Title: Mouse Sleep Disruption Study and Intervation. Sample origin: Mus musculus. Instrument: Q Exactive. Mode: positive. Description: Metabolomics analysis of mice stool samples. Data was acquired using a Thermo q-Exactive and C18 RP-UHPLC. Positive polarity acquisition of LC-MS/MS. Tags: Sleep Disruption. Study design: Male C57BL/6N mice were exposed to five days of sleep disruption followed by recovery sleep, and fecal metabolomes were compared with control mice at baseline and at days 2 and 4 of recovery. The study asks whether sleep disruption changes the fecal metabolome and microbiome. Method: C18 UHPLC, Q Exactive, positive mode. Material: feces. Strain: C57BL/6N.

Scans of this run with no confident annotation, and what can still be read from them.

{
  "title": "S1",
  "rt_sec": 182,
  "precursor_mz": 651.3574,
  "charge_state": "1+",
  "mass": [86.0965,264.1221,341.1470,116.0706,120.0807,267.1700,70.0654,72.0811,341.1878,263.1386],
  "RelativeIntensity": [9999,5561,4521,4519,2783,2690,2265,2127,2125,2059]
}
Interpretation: Likely formula C32H50N4O10 ([M+H]+, ion C32H51N4O10+). A better scan would help confirm this. Estimated probability 0.80.
Fragment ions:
- 70.0654 C4H8N+
- 72.0811 C4H10N+
- 86.0965 C5H12N+
- 116.0706 C5H10NO2+
- 120.0807 C8H10N+
- 263.1386 C14H19N2O3+
- 264.1221 C14H18NO4+
- 267.1700 C14H23N2O3+

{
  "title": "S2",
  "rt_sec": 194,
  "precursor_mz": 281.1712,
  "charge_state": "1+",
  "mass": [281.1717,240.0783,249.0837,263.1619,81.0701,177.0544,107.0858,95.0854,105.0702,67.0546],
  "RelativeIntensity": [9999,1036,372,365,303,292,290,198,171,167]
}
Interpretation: Neutral losses: H2O to 263.1619. Low-mass fragments fit 95.0854 C7H11+, 81.0701 C6H9+, 67.0546 C5H7+.

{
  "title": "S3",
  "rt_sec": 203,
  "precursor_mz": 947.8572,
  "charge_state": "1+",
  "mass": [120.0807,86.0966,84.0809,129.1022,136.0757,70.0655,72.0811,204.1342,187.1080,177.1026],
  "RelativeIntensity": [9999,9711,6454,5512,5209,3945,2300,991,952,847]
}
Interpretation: Low-mass fragments fit 120.0807 C8H10N+, 86.0966 C5H12N+, 84.0809 C5H10N+, 72.0811 C4H10N+, 70.0655 C4H8N+. Commonly read as 120.0807 (phenylalanine immonium), 86.0966 (leucine or isoleucine immonium), 84.0809 (lysine or pipecolate immonium), though other structures fit.

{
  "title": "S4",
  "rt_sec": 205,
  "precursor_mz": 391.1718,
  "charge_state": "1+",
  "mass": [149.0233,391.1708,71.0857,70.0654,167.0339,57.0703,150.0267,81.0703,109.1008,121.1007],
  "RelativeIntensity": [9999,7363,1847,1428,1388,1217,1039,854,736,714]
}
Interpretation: Low-mass fragments fit 121.1007 C9H13+, 109.1008 C8H13+, 81.0703 C6H9+, 71.0857 C5H11+, 70.0654 C4H8N+, 57.0703 C4H9+. Ranked ion formulas (unconfirmed): C16H27N2O9+, score 0.12. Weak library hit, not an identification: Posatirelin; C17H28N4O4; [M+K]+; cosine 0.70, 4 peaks.

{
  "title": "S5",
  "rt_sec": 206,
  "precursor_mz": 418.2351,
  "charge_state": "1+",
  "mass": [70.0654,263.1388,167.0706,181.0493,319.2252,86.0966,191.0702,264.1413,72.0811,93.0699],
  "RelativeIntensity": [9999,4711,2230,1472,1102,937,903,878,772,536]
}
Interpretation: Low-mass fragments fit 93.0699 C7H9+, 86.0966 C5H12N+, 72.0811 C4H10N+, 70.0654 C4H8N+. Commonly read as 70.0654 (proline immonium), though other structures fit.

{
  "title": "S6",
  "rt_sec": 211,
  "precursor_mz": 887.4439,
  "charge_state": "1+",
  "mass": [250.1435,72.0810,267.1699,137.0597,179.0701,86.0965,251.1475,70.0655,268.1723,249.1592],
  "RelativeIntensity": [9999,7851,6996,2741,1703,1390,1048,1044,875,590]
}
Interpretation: Low-mass fragments fit 86.0965 C5H12N+, 72.0810 C4H10N+, 70.0655 C4H8N+.

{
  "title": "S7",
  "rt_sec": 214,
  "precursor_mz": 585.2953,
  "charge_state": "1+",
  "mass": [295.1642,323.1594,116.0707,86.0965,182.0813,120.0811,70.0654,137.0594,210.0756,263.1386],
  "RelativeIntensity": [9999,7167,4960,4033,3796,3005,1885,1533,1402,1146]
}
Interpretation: Likely formula C30H40N4O8 ([M+H]+, ion C30H41N4O8+). Estimated probability 0.76.
Fragment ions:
- 70.0654 C4H8N+
- 86.0965 C5H12N+
- 116.0707 C5H10NO2+
- 120.0811 C8H10N+
- 137.0594 C8H9O2+
- 182.0813 C9H12NO3+
- 210.0756 C10H12NO4+
- 263.1386 C14H19N2O3+
- 295.1642 C15H23N2O4+
- 323.1594 C16H23N2O5+

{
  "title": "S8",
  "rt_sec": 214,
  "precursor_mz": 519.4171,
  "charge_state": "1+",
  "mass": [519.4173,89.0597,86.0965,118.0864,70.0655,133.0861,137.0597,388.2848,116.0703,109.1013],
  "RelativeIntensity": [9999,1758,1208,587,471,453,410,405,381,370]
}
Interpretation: Best ion formula, uncertain: C31H55N2O4+. A better scan would help confirm this. Estimated probability 0.79.
Fragment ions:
- 70.0655 C4H8N+
- 86.0965 C5H12N+
- 109.1013 C8H13+
- 116.0703 C5H10NO2+
- 118.0864 C5H12NO2+
- 137.0597 C8H9O2+
- 388.2848 C24H38NO3+ (C7H17NO lost)
- 519.4173 C31H55N2O4+ precursor

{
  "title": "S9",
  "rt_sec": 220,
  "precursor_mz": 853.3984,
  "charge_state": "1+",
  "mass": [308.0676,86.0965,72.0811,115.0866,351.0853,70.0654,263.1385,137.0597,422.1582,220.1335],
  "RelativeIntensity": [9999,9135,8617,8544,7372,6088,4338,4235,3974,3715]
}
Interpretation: Low-mass fragments fit 115.0866 C5H11N2O+, 86.0965 C5H12N+, 72.0811 C4H10N+, 70.0654 C4H8N+. Commonly read as 86.0965 (leucine or isoleucine immonium), 70.0654 (proline immonium), though other structures fit.

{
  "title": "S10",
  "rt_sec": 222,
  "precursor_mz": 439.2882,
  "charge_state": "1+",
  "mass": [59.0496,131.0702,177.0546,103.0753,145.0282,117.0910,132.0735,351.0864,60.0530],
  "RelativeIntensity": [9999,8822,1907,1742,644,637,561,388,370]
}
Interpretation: Likely formula C21H42O9 ([M+H]+, ion C21H43O9+). Estimated probability 0.86.
Possible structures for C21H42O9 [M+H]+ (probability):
- CC(O)COC(C)COC(C)COC(C)COC(C)COC(C)COC(C)C(=O)O (in silico), p=15%
- CC(O)COC(C)COC(C)COC(C)COC(C)COC(C)COCCC(=O)O, p=9%
- other, p=76%
Fragment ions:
- 59.0496 C3H7O+
- 103.0753 C5H11O2+
- 117.0910 C6H13O2+
- 131.0702 C6H11O3+
- 145.0282 C9H5O2+
- 177.0546 C10H9O3+

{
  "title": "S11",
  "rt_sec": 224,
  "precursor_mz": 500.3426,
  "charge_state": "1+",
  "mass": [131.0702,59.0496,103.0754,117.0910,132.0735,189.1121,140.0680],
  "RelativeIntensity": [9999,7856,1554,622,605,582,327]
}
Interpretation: Likely formula C23H46O10 ([M+NH4]+, ion C23H50NO10+). Estimated probability 0.79.
Fragment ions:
- 59.0496 C3H7O+
- 103.0754 C5H11O2+
- 117.0910 C6H13O2+
- 131.0702 C6H11O3+
- 189.1121 C9H17O4+

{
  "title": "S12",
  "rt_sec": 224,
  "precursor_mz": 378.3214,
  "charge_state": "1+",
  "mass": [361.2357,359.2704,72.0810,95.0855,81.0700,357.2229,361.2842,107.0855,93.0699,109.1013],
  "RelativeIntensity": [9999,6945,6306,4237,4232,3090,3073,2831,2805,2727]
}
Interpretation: Best ion formula, uncertain: C20H44NO5+. A better scan would help confirm this. Estimated probability 0.76.
Fragment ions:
- 81.0700 C6H9+
- 93.0699 C7H9+
- 95.0855 C7H11+
- 107.0855 C8H11+
- 109.1013 C8H13+

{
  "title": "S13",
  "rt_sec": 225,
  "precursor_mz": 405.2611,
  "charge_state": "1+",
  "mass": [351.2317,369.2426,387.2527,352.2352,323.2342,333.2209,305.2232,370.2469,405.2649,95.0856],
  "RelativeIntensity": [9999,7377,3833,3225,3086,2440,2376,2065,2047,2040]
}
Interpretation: Best ion formula, uncertain: C24H37O5+. Estimated probability 0.79.
Possible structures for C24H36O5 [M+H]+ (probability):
- 7beta-hydroxy-3,12-dioxo-5beta-cholan-24-oate, CC(CCC(=O)O)C1CCC2C3C(O)CC4CC(=O)CCC4(C)C3CC(=O)C12C, p=5%
- 3alpha-Hydroxy-11,12-dioxo-5beta-cholan-24-oic Acid, CC(CCC(=O)O)C1CCC2C3CCC4CC(O)CCC4(C)C3C(=O)C(=O)C12C, p=4%
- 2beta,3beta-Dihydroxy-6-oxo-5alpha-chol-7-en-24-oic acid, CC(CCC(=O)O)C1CCC2C3=CC(=O)C4CC(O)C(O)CC4(C)C3CCC21C, p=4%
- other, p=87%
Fragment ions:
- 95.0856 C7H11+
- 333.2209 C24H29O+ (H8O4 lost)
- 351.2317 C24H31O2+ (3 H2O lost)
- 369.2426 C24H33O3+ (2 H2O lost)
- 387.2527 C24H35O4+ (H2O lost)
- 405.2649 C24H37O5+ precursor

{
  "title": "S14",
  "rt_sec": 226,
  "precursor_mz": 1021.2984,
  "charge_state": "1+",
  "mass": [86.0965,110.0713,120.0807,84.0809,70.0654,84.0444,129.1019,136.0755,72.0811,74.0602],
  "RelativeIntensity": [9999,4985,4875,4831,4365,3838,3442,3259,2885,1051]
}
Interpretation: Low-mass fragments fit 120.0807 C8H10N+, 86.0965 C5H12N+, 84.0809 C5H10N+, 84.0444 C4H6NO+, 74.0602 C3H8NO+, 72.0811 C4H10N+, 70.0654 C4H8N+. Commonly read as 120.0807 (phenylalanine immonium), 86.0965 (leucine or isoleucine immonium), 84.0809 (lysine or pipecolate immonium), though other structures fit.

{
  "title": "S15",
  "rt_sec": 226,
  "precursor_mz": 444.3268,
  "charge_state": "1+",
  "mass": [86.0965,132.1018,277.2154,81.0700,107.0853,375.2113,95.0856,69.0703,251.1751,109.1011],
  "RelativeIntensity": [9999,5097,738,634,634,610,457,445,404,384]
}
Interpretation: Low-mass fragments fit 107.0853 C8H11+, 86.0965 C5H12N+, 81.0700 C6H9+. Commonly read as 86.0965 (leucine or isoleucine immonium), though other structures fit.
